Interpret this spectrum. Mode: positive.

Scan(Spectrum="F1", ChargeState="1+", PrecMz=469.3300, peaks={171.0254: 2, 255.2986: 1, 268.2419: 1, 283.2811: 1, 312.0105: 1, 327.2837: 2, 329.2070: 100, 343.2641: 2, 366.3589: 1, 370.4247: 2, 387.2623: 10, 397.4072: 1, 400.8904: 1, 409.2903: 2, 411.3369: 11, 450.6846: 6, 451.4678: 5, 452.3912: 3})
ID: Tentative composition C28H46NaO4+. A better scan would help confirm this. tR 1803 s.

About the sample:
Sample origin: Homo sapiens
MS platform: LTQ Orbitrap Velos
Material: cells
Strain: HEK293T
Time: 48 h
Data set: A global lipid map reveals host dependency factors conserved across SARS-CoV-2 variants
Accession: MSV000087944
